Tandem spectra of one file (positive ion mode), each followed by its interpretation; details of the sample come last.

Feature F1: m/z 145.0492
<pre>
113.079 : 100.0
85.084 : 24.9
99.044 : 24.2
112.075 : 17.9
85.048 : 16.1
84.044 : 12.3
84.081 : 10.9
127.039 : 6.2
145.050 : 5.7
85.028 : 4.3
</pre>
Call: Losses from the precursor: CH2O2 to 99.044. Low-mass fragments fit 127.039 C6H7O3+, 99.044 C5H7O2+, 84.044 C4H6NO+. Retention 71 s.

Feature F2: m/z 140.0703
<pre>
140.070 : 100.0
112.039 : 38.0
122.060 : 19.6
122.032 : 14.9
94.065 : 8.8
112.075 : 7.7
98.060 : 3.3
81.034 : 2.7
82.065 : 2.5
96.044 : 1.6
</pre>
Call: Losses from the precursor: H2O to 122.060, CO to 112.075, C2H4 to 112.039, CH2O2 to 94.065. Fragment formulas: 122.060 C7H8NO+, 112.039 C5H6NO2+, 94.065 C6H8N+. Ion C7H10NO2+, likely [M+H]+ of C7H9NO2; structure open. Estimated probability 0.72. Retention 67 s.

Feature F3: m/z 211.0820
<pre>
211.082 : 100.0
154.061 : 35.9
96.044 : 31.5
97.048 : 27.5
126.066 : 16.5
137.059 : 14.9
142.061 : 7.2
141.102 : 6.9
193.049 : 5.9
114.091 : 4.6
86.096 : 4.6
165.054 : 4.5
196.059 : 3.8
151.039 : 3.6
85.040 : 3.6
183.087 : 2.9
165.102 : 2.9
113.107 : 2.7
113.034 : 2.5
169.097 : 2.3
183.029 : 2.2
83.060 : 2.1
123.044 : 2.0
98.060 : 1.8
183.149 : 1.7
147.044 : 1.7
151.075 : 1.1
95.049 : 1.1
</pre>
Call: Peaks explained: 183.087 C7H11N4O2+, 154.061 C6H8N3O2+, 142.061 C5H8N3O2+, 126.066 C5H8N3O+, 96.044 C5H6NO+, 85.040 C3H5N2O+. Tentatively 1,3,7-trimethyluric acid, Cn1c(=O)c2c(nc(O)n2C)n(C)c1=O (C8H10N4O3, [M+H]+). Estimated probability 0.58. Retention 69 s.
Candidates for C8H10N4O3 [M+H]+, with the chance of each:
- 1,3,7-trimethyluric acid, Cn1c(=O)c2c(nc(O)n2C)n(C)c1=O: 58%
- 1,3,9-trimethyluric acid, Cn1c(=O)c2[nH]c(=O)n(C)c2n(C)c1=O: 22%
- 1,7,9-trimethyl-3H-purine-2,6,8-trione, Cn1c(=O)[nH]c2c(c1=O)n(C)c(=O)n2C: 9%
- other: 11%

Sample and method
Mass spectrometer: Q Exactive
Run type: standard
Method: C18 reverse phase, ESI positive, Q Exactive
Material: tea stain extract
Extract: methanol-water (1:1)
Dataset: phase2 1000 teeth
Keywords: Teeth, Stains
MassIVE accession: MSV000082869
